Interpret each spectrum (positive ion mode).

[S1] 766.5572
peak 625.5922 / 100
peak 707.6263 / 25
peak 611.4497 / 19
peak 748.6293 / 19
peak 749.6444 / 18
peak 183.9728 / 9
peak 581.6846 / 7
peak 708.7830 / 7
peak 579.5743 / 6
peak 706.5378 / 5 (C38H77NO8P+ (C2H4O2 lost))
peak 375.3147 / 4
peak 311.3295 / 4
peak 668.4570 / 4
peak 194.9961 / 4
Assignment: Ion formula probably C40H81NO10P+. Class: Glycerophospholipids. Confidence 0.74. RT = 49.8 min

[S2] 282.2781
peak 282.2794 / 100 (C18H36NO+ precursor)
peak 247.2424 / 36 (C18H31+ (H2O + NH3 lost))
peak 265.2529 / 32 (C18H33O+ (NH3 lost))
peak 97.1011 / 13 (C7H13+)
peak 135.1170 / 11 (C10H15+)
peak 149.1327 / 10 (C11H17+)
peak 114.0914 / 10 (C6H12NO+)
peak 111.1168 / 10 (C8H15+)
peak 128.1071 / 9 (C7H14NO+)
peak 95.0854 / 8 (C7H11+)
peak 163.1484 / 7
peak 121.1013 / 7 (C9H13+)
peak 109.1012 / 7 (C8H13+)
peak 142.1229 / 7 (C8H16NO+)
peak 100.0756 / 6 (C5H10NO+)
peak 156.1386 / 5 (C9H18NO+)
peak 177.1640 / 5
peak 111.0805 / 5 (C7H11O+)
peak 139.1119 / 5 (C9H15O+)
peak 125.0962 / 5 (C8H13O+)
peak 123.1169 / 5 (C9H15+)
peak 191.1797 / 4
peak 170.1541 / 4 (C10H20NO+)
peak 184.1697 / 4 (C11H22NO+ (C7H14 lost))
peak 153.1277 / 4 (C10H17O+)
peak 125.1326 / 3 (C9H17+)
peak 212.2012 / 3 (C13H26NO+ (C5H10 lost))
peak 198.1855 / 3 (C12H24NO+ (C6H12 lost))
peak 137.1327 / 3 (C10H17+)
peak 226.2166 / 3 (C14H28NO+ (C4H8 lost))
peak 151.1484 / 3 (C11H19+)
peak 107.0855 / 3 (C8H11+)
peak 97.0647 / 3 (C6H9O+)
peak 167.1432 / 3 (C11H19O+)
peak 165.1640 / 3 (C12H21+)
peak 181.1590 / 2 (C12H21O+)
Assignment: Tentatively the lipid FA 18:1 amide (C18H35NO, [M+H]+). Confidence 0.61. RT = 49.9 min

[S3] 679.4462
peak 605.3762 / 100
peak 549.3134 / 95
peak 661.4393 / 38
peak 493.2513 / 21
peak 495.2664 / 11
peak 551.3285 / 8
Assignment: Precursor loses H2O to 661.4393. Candidate ion formulas, none certain: C42H64O5P+ (score 0.47, explains 100%); C32H63N4O11+ (score 0.18, explains 100%). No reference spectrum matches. RT = 50.0 min

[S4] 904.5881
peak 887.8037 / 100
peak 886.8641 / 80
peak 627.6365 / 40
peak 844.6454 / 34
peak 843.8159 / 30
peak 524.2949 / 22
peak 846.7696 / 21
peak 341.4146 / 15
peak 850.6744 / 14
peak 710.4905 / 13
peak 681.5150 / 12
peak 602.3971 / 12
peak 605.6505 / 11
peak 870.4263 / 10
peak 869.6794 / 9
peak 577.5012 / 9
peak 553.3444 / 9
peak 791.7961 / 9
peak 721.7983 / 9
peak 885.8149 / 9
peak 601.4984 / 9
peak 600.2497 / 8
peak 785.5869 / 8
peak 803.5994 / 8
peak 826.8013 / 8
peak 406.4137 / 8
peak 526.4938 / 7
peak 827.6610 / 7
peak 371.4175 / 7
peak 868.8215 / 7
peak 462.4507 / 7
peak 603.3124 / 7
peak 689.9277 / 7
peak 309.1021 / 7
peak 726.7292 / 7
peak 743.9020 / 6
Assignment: Ion formula probably C47H87NO13P+. Much of the strong signal is not assigned to this ion. RT = 50.0 min

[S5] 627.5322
peak 341.3053 / 100 (C21H41O3+)
peak 627.5353 / 37 (C41H71O4+ precursor)
peak 95.0854 / 31 (C7H11+)
peak 119.0856 / 22 (C9H11+)
peak 203.1796 / 18 (C15H23+)
peak 109.1012 / 18 (C8H13+)
peak 91.0540 / 17 (C7H7+)
peak 133.1014 / 17 (C10H13+)
peak 105.0698 / 15 (C8H9+)
peak 93.0697 / 13 (C7H9+)
peak 395.3161 / 11 (C24H43O4+)
peak 97.1011 / 11 (C7H13+)
peak 123.1169 / 11 (C9H15+)
peak 147.1171 / 9 (C11H15+)
peak 121.1013 / 9 (C9H13+)
peak 131.0857 / 9 (C10H11+)
peak 117.0700 / 8 (C9H9+)
peak 107.0855 / 7 (C8H11+)
peak 111.1169 / 7 (C8H15+)
peak 269.2267 / 6 (C20H29+)
peak 145.1013 / 6 (C11H13+)
peak 267.2689 / 6 (C18H35O+)
peak 137.1327 / 6 (C10H17+)
peak 161.1328 / 5 (C12H17+)
peak 157.1014 / 5 (C12H13+)
peak 171.1168 / 5 (C13H15+)
peak 135.1168 / 4 (C10H15+)
peak 175.1485 / 4 (C13H19+)
Assignment: Ion formula probably C41H71O4+. RT = 50.0 min

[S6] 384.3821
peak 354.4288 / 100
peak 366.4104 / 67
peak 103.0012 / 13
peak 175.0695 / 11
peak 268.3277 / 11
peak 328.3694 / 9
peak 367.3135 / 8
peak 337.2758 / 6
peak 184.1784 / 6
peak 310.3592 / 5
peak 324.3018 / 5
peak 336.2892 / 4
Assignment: Ion formula probably C24H50NO2+. RT = 49.8 min

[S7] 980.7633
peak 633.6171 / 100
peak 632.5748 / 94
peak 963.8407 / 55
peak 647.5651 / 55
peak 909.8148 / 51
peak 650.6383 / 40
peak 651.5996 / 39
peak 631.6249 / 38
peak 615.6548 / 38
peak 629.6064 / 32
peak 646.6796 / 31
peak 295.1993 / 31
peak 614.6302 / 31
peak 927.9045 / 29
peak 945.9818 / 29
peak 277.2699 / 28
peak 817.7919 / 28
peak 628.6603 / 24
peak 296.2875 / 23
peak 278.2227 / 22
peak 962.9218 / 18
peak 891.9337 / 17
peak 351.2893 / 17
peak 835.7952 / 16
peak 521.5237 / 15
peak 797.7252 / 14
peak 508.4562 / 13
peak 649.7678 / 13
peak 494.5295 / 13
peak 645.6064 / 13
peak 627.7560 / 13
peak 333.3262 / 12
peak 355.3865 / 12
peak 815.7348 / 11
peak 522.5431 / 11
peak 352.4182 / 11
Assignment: Ion formula probably C57H104NO11+. What was isolated is the M+2 isotope of that ion. RT = 49.6 min

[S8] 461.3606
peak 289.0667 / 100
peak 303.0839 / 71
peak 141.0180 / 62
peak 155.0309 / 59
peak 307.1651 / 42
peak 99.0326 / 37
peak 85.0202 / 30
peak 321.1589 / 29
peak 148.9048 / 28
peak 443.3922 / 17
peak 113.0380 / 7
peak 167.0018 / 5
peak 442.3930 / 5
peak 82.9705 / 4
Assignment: Ion formula C29H49O4+; adduct and structure open. A better scan would help confirm this. Much of the strong signal is not assigned to this ion. RT = 50.2 min

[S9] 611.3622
peak 499.2397 / 100 (C32H36O3P+)
peak 555.3025 / 24 (C36H44O3P+ (C4H8 lost))
peak 443.1779 / 13 (C28H28O3P+)
Assignment: Ion formula probably C40H52O3P+. Class: Benzene and substituted derivatives. Confidence 0.66. RT = 49.7 min.
Candidates for C40H51O3P [M+H]+, with the chance of each: CC(C)(C)c1ccc(OP(Oc2ccc(-c3ccccc3)cc2)Oc2ccc(C(C)(C)C)cc2C(C)(C)C)c(C(C)(C)C)c1 (in silico), p=10%; something else, p=90%

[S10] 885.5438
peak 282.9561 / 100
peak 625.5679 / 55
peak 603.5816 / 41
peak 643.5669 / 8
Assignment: Ion formula probably C45H83NaO13P+. A better scan would help confirm this. RT = 49.6 min

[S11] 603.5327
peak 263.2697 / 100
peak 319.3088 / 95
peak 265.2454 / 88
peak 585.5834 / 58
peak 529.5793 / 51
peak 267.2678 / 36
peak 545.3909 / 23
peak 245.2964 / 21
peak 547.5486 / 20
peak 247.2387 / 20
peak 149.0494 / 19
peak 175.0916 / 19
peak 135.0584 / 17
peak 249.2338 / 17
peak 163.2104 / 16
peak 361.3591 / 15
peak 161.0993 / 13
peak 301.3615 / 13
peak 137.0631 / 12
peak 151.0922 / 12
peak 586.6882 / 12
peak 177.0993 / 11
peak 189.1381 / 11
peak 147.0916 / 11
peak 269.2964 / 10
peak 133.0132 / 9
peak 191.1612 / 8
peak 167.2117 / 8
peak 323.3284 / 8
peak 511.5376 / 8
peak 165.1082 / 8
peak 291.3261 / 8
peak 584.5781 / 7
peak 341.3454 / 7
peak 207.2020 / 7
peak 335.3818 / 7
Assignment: Ion formula probably C39H71O4+. Much of the strong signal is not assigned to this ion. RT = 50.2 min

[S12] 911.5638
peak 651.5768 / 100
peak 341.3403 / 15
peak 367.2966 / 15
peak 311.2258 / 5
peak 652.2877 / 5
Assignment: Ion formula probably C47H85NaO13P+. A better scan would help confirm this. RT = 49.5 min

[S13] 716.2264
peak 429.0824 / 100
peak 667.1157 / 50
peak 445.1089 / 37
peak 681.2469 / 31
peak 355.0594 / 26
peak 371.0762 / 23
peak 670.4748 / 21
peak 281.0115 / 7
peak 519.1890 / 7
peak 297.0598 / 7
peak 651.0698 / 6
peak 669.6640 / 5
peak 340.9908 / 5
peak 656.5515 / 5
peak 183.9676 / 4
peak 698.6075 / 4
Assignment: Likely siloxane background ion. A better scan would help confirm this. Confidence 0.93. RT = 49.8 min

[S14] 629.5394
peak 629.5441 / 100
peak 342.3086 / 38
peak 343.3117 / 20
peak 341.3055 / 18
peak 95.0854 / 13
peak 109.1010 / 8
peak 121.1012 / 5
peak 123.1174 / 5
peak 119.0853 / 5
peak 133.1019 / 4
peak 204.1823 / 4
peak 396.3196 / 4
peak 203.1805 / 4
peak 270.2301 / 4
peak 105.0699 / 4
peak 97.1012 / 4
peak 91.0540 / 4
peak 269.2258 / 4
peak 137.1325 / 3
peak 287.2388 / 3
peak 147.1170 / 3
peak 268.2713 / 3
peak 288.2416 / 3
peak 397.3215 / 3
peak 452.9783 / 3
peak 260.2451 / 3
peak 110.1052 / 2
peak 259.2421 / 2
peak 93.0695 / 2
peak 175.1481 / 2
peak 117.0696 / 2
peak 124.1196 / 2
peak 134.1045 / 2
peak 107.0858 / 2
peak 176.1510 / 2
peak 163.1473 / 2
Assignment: Ion formula probably C41H71O4+. What was isolated is the M+2 isotope of that ion. Confidence 0.69. RT = 50.1 min

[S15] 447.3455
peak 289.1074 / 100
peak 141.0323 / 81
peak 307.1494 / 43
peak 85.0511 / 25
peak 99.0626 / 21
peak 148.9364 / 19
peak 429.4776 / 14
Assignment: Ion formula probably C28H47O4+. A better scan would help confirm this. Much of the strong signal is not assigned to this ion. RT = 49.6 min

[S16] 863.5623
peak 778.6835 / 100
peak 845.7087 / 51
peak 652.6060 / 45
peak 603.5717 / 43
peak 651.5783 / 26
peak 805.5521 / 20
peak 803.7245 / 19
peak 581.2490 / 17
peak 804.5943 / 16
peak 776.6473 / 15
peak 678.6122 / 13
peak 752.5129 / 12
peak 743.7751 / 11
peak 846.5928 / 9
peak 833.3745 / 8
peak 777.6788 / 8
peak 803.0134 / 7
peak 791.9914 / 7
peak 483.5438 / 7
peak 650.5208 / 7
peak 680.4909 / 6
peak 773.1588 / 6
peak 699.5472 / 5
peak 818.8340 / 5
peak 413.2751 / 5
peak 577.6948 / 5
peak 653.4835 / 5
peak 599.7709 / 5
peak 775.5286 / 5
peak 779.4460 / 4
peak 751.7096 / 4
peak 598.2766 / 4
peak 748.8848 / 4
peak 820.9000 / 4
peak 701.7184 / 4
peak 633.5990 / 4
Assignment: Ion formula probably C45H84O13P+. Another ion of the same compound would help confirm this. RT = 49.7 min

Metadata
Species: Homo sapiens
Acquired on: LTQ Orbitrap Velos
This injection: material: Calu-3 2B4 cells; time: 18 hours; treatment: MERS-CoV delta4b mutant infection; method: lipidomics, positive mode
Study: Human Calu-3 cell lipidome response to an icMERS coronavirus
